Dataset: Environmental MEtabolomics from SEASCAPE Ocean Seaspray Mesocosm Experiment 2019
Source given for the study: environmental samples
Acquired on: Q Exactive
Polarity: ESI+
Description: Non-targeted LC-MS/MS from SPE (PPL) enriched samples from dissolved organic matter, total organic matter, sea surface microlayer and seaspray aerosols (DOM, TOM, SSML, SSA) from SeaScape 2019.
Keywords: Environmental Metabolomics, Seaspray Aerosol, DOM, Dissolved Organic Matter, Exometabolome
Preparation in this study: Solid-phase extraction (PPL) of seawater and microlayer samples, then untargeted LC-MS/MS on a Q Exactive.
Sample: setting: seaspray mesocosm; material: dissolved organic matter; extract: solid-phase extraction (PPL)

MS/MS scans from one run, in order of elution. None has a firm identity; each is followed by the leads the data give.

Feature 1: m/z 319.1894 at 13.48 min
107.0852 39 C8H11+
119.0854 37 C9H11+
121.0646 36 C8H9O+
135.0800 58 C9H11O+
151.0751 43 C9H11O2+
157.1009 42 C12H13+
159.0800 35 C11H11O+
159.1165 48 C12H15+
161.0963 39 C11H13O+
163.1115 35 C11H15O+
171.0801 47 C12H11O+
173.0959 48 C12H13O+
185.0959 36 C13H13O+
185.1322 41 C14H17+
189.0909 40 C12H13O2+
195.1169 43
199.1120 65 C14H15O+
203.1058 42 C13H15O2+
213.0905 48
213.1277 66 C15H17O+
217.1212 51 C14H17O2+
227.1069 35
231.1009 42 C14H15O3+
231.1352 52
241.1231 67
241.1585 36 C17H21O+
245.1149 60
245.1540 40 C16H21O2+
259.1314 100
259.1683 39 C17H23O2+
273.1850 57 C18H25O2+
277.1431 37 C16H21O4+
287.1285 35
301.1438 41
301.1799 72 C19H25O3+
319.1916 90 C19H27O4+ (precursor)
Interpretation: Ion formula probably C19H27O4+.

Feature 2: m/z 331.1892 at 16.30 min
119.0851 37 C9H11+
121.1008 39 C9H13+
135.0441 38 C8H7O2+
137.0956 36 C9H13O+
157.1013 49 C12H13+
171.1159 34 C13H15+
173.0958 58 C12H13O+
185.0945 33
185.1331 42 C14H17+
189.0905 40 C12H13O2+
195.1171 34 C15H15+
197.1311 38
199.1117 47 C14H15O+
201.1268 61 C14H17O+
203.1059 35 C13H15O2+
211.1112 55 C15H15O+
213.1270 35 C15H17O+
215.1059 43 C14H15O2+
215.1436 35 C15H19O+
225.1264 67 C16H17O+
229.0854 37 C14H13O3+
229.1222 54 C15H17O2+
239.1068 38
239.1440 33
243.1004 39 C15H15O3+
243.1378 48 C16H19O2+
253.1228 56 C17H17O2+
253.1579 36 C18H21O+
257.1151 77
257.1533 48 C17H21O2+
271.1320 67 C17H19O3+
271.1700 100
285.1497 37
285.1859 82
313.1797 84 C20H25O3+
313.2149 31
Interpretation: Ion formula probably C20H27O4+.

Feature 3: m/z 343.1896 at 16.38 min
95.0858 15 C7H11+
131.0852 17 C10H11+
133.1012 16 C10H13+
147.1164 14 C11H15+
149.0238 14 C8H5O3+
149.0959 18 C10H13O+
159.0804 15 C11H11O+
161.0961 16 C11H13O+
183.1169 13 C14H15+
193.0497 18 C10H9O4+
195.1170 20 C15H15+
209.0961 15 C15H13O+
209.1322 17 C16H17+
213.1271 14 C15H17O+
223.1112 16 C16H15O+
223.1485 16 C17H19+
225.1279 13 C16H17O+
227.1076 15
237.1627 18 C18H21+
241.1213 21 C16H17O2+
243.1362 14
265.1233 17
269.1177 31 C17H17O3+
269.1541 28 C18H21O2+
269.1908 14
281.1021 24
282.2791 18
283.1310 43
283.1694 31 C19H23O2+
297.1864 25
297.2217 17
311.1647 27 C20H23O3+
325.1449 16
325.1809 22
325.2164 14
343.1896 100 C21H27O4+ (precursor)
Interpretation: Ion formula C21H27O4+; adduct and structure open.
Structure candidates for C21H26O4 [M+H]+, most likely first: C=C(C)C1CCC2=CC(OC2=O)C(C(=C)C)c2cc(C)c(o2)C1OC, p=0.14; none of these, p=0.86

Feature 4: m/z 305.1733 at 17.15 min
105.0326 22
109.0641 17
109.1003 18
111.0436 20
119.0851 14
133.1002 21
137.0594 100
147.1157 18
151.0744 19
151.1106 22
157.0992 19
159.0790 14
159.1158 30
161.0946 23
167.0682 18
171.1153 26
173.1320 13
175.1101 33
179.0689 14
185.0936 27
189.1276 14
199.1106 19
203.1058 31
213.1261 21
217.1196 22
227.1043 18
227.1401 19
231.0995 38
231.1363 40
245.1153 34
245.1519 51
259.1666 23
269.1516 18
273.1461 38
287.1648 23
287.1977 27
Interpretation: Ion formula probably C18H25O4+. This scan alone may not settle the call.

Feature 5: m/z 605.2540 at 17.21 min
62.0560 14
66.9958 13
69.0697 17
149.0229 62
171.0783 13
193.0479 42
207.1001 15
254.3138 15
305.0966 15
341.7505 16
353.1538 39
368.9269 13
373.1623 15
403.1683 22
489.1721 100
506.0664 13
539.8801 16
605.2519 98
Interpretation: Low-mass fragments fit 149.0229 C8H5O3+, 69.0697 C5H9+. Commonly read as 149.0229 (phthalate), though other structures fit. No formula scored well. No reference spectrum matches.

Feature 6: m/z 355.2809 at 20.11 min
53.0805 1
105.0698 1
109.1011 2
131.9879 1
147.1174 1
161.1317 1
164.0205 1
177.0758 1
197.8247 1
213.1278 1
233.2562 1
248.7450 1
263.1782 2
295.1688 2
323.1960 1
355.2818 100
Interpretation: Ion formula C19H40NaO4+; adduct and structure open. Another ion of the same compound would help confirm this.

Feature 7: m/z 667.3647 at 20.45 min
63.0355 5
69.0694 6 C5H9+
72.9243 6
77.8965 6
81.0682 5
87.9951 7
88.9283 5
97.0215 6
107.0848 6 C8H11+
117.1398 6
125.0951 15 C8H13O+
149.0954 7 C10H13O+
151.1961 6
166.1302 6
203.1261 18
210.8539 6
225.1099 29 C10H18NaO4+
244.0490 6
265.1378 10
305.6996 7
343.3456 6
345.3020 5
419.1388 7
428.4253 8
443.2599 6 C21H40NaO8+
465.2460 100 C23H38NaO8+
496.1451 7
595.1960 6
656.9211 7
667.3582 14 C33H56NaO12+ (precursor)
Interpretation: Likely formula C33H56O12 ([M+Na]+, ion C33H56NaO12+). Another ion of the same compound would help confirm this.

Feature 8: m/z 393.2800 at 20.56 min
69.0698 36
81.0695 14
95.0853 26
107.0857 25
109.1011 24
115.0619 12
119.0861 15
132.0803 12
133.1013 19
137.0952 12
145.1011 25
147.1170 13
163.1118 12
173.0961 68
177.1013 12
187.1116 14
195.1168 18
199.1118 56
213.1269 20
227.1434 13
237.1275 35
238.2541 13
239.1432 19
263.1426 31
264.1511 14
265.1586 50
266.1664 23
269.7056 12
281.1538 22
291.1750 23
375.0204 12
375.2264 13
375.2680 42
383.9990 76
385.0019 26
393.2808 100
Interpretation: Low-mass fragments fit 163.1118 C11H15O+, 147.1170 C11H15+, 145.1011 C11H13+, 133.1013 C10H13+, 132.0803 C9H10N+, 109.1011 C8H13+, 107.0857 C8H11+, 95.0853 C7H11+, 81.0695 C6H9+, 69.0698 C5H9+. No formula scored well. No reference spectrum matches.

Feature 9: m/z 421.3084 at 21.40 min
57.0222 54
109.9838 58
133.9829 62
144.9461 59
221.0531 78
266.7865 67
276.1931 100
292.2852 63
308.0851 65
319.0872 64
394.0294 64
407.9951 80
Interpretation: Ion formula probably C29H41O2+. This scan alone may not settle the call. Some main peaks are unassigned, so the spectrum may be mixed.

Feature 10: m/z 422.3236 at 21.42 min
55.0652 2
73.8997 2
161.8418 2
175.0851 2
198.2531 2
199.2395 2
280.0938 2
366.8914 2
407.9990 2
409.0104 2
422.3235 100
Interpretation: Ion formula C23H45NNaO4+; adduct and structure open. Another ion of the same compound would help confirm this.
